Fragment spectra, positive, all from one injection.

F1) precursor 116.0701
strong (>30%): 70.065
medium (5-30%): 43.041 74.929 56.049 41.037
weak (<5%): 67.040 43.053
Tentatively Proline, O=C(O)C1CCCN1 (C5H9NO2, [M+H]+). (p = 0.57). It comes off at 0.6 min.
Ranked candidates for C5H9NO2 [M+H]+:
  57% Proline, O=C(O)C1CCCN1
  43% other
Assigned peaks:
  41.037 = C3H5+ (C2H5NO2 lost)
  43.053 = C3H7+ (C2H3NO2 lost)
  56.049 = C3H6N+ (C2H4O2 lost)
  70.065 = C4H8N+ (CH2O2 lost)

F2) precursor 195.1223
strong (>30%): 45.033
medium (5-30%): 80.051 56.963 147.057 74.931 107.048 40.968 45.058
Best ion formula, uncertain: C8H19O5+. (p = 0.66). It comes off at 0.6 min.
Assigned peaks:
  45.033 = C2H5O+
  107.048 = C7H7O+ (CH12O4 lost)

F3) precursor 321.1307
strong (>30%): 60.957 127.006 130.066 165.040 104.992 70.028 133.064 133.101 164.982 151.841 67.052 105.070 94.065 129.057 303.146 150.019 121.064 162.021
Composition C15H22NaO6+; not identified further. Another ion of the same compound would help confirm this. Much of the strong signal is not assigned to this ion. It comes off at 1.5 min.

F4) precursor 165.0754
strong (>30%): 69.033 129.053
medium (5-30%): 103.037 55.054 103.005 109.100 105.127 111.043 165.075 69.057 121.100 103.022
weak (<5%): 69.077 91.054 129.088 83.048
C6H13O5+; most likely C6H12O5 as [M+H]+. No structure assigned. (p = 0.86). It comes off at 1.5 min.
Ranked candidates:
  13% Desoxy-inosit, OC1CC(O)C(O)C(O)C1O as [M+H]+
  8% Rhamnose, CC(O)C(O)C(O)C(O)C=O as [M+H]+
  6% 1,5-anhydro-glucitol, OCC1OCC(O)C(O)C1O as [M+H]+
  5% Mannitol, OCC(O)C(O)C(O)C(O)CO as [M+H-H2O]+
  68% other
Assigned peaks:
  55.054 = C4H7+
  69.033 = C4H5O+ (C2H8O4 lost)
  111.043 = C6H7O2+ (3 H2O lost)
  129.053 = C6H9O3+ (2 H2O lost)
  165.075 = C6H13O5+ precursor

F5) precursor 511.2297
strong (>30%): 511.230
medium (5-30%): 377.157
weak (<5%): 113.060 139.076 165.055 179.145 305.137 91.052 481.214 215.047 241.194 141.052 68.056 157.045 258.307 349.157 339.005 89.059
Best ion formula, uncertain: C27H36NaO8+. (p = 0.88). It comes off at 2.0 min.
Assigned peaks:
  113.060 = C6H9O2+
  139.076 = C8H11O2+
  141.052 = C5H10NaO3+
  165.055 = C9H9O3+
  241.194 = C18H25+
  511.230 = C27H36NaO8+ precursor

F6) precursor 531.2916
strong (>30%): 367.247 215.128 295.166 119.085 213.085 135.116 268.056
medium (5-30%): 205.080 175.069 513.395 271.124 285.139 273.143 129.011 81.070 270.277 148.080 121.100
Small ions: 135.116 C10H15+, 119.085 C9H11+, 81.070 C6H9+. Formula: undetermined. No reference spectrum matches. It comes off at 2.0 min.

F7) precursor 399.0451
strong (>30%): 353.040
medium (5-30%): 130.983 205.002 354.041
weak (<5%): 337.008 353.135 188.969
Precursor loses CH2O2 to 353.040. Tentative formulas, best first: C16H13F2N2O6S+ (score 0.29, explains 86%). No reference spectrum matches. It comes off at 2.7 min.

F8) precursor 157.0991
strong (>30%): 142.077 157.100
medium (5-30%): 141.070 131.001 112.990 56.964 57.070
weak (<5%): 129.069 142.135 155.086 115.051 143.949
Small ions: 57.070 C4H9+. Formula: undetermined. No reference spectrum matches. It comes off at 2.8 min.

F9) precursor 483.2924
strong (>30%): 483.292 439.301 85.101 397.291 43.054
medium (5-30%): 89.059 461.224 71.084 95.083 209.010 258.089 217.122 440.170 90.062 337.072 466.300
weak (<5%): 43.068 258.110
Precursor loses CO2 to 439.301, C3H2O3 to 397.291. Small ions: 89.059 C4H9O2+, 85.101 C6H13+, 43.054 C3H7+. Often a marker: 89.059 (polyethylene glycol unit); isomers are possible. Formula: undetermined. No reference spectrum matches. It comes off at 3.0 min.

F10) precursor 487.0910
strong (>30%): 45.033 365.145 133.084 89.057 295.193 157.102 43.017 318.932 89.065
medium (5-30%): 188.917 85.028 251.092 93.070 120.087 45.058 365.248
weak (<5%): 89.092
Small ions: 93.070 C7H9+, 85.028 C4H5O2+, 45.033 C2H5O+, 43.017 C2H3O+. Formula: undetermined. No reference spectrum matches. It comes off at 3.1 min.

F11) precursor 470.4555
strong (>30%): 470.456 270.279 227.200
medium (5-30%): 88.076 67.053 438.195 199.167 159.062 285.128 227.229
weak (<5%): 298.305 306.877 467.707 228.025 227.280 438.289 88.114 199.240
Best ion formula, uncertain: C29H60NO3+. (p = 0.70). It comes off at 3.2 min.
Assigned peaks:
  67.053 = C5H7+
  88.076 = C4H10NO+
  199.167 = C12H23O2+
  227.200 = C14H27O2+
  270.279 = C17H36NO+
  470.456 = C29H60NO3+ precursor

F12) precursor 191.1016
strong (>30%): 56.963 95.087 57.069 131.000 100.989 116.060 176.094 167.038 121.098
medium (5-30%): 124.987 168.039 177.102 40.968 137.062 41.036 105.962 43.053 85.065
Small ions: 57.069 C4H9+. Formula: undetermined. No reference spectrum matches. It comes off at 3.7 min.

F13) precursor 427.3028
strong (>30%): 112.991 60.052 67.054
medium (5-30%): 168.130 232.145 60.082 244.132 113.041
Small ions: 67.054 C5H7+, 60.082 C3H10N+. Formula: undetermined. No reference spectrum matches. It comes off at 3.8 min.

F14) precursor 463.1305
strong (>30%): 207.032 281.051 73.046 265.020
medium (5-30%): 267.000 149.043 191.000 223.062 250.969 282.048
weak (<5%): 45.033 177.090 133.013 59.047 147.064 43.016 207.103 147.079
Reads as siloxane background ion. (p = 0.95). It comes off at 4.5 min.

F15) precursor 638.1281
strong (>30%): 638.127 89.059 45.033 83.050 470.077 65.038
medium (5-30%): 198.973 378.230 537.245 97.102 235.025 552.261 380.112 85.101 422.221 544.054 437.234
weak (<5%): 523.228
Small ions: 97.102 C7H13+, 89.059 C4H9O2+, 85.101 C6H13+, 83.050 C5H7O+, 65.038 C5H5+, 45.033 C2H5O+. Often a marker: 89.059 (polyethylene glycol unit); isomers are possible. Formula: undetermined. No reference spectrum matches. It comes off at 4.9 min.

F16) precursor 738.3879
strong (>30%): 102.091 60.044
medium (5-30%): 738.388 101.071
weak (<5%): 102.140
Small ions: 101.071 C4H9N2O+, 60.044 C2H6NO+. Formula: undetermined. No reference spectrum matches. It comes off at 5.0 min.

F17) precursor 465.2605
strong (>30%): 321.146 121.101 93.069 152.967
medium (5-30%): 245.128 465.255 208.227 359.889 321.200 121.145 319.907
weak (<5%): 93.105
Small ions: 121.101 C9H13+, 93.069 C7H9+. Tentative formulas, best first: C22H42O8P+ (score 0.47, explains 70%). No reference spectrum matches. It comes off at 5.2 min.

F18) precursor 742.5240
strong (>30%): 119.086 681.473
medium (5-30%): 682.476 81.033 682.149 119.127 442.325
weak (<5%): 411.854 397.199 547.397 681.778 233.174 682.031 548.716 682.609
Small ions: 119.086 C9H11+. Tentative formulas, best first: C44H72NO8+ (score 0.25, explains 67%); C37H77NO11P+ (score 0.11, explains 69%). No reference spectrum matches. It comes off at 7.2 min.

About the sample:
Organism or sample type: Thapsia garganica
Preparation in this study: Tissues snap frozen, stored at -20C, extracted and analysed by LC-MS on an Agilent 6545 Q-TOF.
Study: Thapsia Chemical Defense
Keywords: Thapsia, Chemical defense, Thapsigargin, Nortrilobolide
